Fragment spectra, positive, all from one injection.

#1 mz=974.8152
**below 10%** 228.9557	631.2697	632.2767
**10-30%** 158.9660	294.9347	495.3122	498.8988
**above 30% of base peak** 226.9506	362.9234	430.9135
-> Tentative composition C63H108NO6+. This scan alone may not settle the call. Much of the strong signal is not assigned to this ion. Retention 620 s.

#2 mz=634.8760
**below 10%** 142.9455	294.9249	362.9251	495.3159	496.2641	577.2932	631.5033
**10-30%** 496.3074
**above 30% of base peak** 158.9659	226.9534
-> Reads as inorganic or metal-containing ion. Retention 616 s.

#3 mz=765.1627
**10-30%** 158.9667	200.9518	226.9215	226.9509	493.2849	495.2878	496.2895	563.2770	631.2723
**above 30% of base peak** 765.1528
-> Reads as siloxane background ion. This scan alone may not settle the call. Retention 574 s.

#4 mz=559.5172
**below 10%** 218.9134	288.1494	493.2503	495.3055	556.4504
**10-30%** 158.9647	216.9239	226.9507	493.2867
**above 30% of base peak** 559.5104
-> Reads as inorganic or metal-containing ion. This scan alone may not settle the call. Retention 592 s.

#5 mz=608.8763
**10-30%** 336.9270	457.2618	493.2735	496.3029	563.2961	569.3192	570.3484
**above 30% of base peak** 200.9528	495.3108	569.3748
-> Reads as inorganic or metal-containing ion. This scan alone may not settle the call. Retention 563 s.

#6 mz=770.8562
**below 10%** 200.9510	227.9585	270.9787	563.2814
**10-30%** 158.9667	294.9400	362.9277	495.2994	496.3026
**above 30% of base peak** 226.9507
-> Probably not a sample metabolite as such: salt cluster ion, C11H7O18F6Na10+. Retention 601 s.

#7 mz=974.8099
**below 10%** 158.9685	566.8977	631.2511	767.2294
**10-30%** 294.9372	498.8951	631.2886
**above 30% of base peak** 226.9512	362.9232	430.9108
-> Probably not a sample metabolite as such: salt cluster ion, C14H14O28Na15+. Retention 653 s.

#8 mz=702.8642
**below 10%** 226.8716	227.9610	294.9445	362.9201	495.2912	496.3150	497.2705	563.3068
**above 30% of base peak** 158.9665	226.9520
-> Probably not a sample metabolite as such: salt cluster ion, C10O10F15Na6+. Retention 613 s.

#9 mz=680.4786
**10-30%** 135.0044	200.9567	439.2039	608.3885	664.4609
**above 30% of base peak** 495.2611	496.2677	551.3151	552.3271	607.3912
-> Tentative composition C42H67NO4P+. This scan alone may not settle the call. Retention 593 s.

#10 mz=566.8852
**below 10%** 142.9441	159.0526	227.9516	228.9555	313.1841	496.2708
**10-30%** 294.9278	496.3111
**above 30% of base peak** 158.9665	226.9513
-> Probably not a sample metabolite as such: salt cluster ion, C8O8F12Na5+. Retention 576 s.

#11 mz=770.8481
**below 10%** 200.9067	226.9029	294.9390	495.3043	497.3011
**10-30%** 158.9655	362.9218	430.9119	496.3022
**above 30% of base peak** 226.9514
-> Probably not a sample metabolite as such: salt cluster ion, C11H7O18F6Na10+. Retention 600 s.

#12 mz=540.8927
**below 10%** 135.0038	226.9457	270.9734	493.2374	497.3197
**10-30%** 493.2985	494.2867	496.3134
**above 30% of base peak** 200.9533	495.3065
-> Reads as inorganic or metal-containing ion. This scan alone may not settle the call. Retention 560 s.

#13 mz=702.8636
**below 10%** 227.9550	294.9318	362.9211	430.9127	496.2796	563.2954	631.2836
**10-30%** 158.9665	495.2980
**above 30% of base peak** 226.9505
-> Probably not a sample metabolite as such: salt cluster ion, C7H14O21P2Na9+. This scan alone may not settle the call. Retention 646 s.

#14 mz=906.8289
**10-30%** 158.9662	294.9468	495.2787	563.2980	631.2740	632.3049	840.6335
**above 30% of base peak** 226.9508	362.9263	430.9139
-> Probably not a sample metabolite as such: salt cluster ion, C13H13O26Na14+. This scan alone may not settle the call. Retention 602 s.

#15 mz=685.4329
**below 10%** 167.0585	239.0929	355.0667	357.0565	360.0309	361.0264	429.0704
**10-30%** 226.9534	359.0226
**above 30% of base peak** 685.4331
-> Reads as siloxane background ion. This scan alone may not settle the call. Retention 618 s.

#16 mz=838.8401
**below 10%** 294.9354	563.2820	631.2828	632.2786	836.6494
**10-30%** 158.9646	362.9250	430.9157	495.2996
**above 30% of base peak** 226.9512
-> Probably not a sample metabolite as such: salt cluster ion, C12H8O20F6Na11+. Retention 634 s.

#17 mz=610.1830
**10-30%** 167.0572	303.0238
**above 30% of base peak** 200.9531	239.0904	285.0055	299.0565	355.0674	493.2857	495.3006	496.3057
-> Reads as siloxane background ion. This scan alone may not settle the call. Retention 587 s.

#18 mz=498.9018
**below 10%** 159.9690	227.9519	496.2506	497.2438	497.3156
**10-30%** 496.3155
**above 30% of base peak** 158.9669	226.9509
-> Reads as inorganic or metal-containing ion. This scan alone may not settle the call. Retention 637 s.

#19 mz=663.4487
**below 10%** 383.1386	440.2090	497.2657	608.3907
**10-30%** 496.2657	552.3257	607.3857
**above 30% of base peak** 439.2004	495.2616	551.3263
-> The ion is C42H64O4P+. Retention 588 s.

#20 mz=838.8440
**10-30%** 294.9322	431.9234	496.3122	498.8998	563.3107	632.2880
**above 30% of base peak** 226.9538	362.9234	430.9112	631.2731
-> Probably not a sample metabolite as such: salt cluster ion, C12H12O24Na13+. This scan alone may not settle the call. Retention 603 s.

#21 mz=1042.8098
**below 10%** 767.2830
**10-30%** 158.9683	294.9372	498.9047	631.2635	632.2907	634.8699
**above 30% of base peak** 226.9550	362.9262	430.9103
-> Probably not a sample metabolite as such: salt cluster ion, C15H11O26F6Na14+. Retention 656 s.

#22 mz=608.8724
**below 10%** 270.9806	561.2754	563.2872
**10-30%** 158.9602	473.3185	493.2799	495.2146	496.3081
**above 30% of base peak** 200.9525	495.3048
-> Reads as inorganic or metal-containing ion. This scan alone may not settle the call. Retention 633 s.

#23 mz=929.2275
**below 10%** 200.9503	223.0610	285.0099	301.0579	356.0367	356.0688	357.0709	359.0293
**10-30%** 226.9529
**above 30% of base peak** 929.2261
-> Reads as siloxane background ion. This scan alone may not settle the call. Retention 582 s.

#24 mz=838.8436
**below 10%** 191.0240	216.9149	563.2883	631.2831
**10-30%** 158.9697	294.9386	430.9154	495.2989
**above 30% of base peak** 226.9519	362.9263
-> Probably not a sample metabolite as such: salt cluster ion, C12H8O20F6Na11+. Retention 583 s.

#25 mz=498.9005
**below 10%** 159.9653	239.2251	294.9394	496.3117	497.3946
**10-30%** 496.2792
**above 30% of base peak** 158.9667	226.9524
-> Reads as inorganic or metal-containing ion. Retention 575 s.

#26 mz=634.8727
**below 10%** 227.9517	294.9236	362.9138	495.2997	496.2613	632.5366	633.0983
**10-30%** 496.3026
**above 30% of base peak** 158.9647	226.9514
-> Reads as inorganic or metal-containing ion. This scan alone may not settle the call. Retention 584 s.

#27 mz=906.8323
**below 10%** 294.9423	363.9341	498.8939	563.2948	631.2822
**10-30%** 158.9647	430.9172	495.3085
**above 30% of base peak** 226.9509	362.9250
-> Probably not a sample metabolite as such: salt cluster ion, C13H13O26Na14+. This scan alone may not settle the call. Retention 660 s.

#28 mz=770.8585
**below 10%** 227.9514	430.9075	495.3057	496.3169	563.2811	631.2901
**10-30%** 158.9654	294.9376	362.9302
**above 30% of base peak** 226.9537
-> Probably not a sample metabolite as such: salt cluster ion, C11H7O18F6Na10+. Retention 664 s.

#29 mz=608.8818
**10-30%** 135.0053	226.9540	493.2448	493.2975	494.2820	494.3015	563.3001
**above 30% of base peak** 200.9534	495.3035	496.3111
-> Reads as inorganic or metal-containing ion. This scan alone may not settle the call. Retention 661 s.

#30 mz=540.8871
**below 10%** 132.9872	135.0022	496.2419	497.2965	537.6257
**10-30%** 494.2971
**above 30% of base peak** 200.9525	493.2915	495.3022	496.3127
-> Reads as inorganic or metal-containing ion. This scan alone may not settle the call. Retention 559 s.

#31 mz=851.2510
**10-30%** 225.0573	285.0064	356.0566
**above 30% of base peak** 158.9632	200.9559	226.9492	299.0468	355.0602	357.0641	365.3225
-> Reads as siloxane background ion. This scan alone may not settle the call. Retention 560 s.

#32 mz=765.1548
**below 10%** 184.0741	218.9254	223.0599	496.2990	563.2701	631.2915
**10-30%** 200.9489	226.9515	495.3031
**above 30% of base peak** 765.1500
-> Reads as siloxane background ion. This scan alone may not settle the call. Retention 572 s.

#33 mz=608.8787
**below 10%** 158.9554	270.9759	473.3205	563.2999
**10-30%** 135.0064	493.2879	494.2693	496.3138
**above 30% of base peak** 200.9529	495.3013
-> Reads as inorganic or metal-containing ion. This scan alone may not settle the call. Retention 630 s.

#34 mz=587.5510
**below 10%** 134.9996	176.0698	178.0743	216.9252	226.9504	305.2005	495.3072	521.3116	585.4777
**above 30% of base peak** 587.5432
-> Reads as inorganic or metal-containing ion. This scan alone may not settle the call. Retention 635 s.

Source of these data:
Source given for the study: animalia
MS platform: maXis
Preparation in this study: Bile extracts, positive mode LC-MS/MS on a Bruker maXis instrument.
Method: positive mode LC-MS/MS, maXis
Material: bile
Study: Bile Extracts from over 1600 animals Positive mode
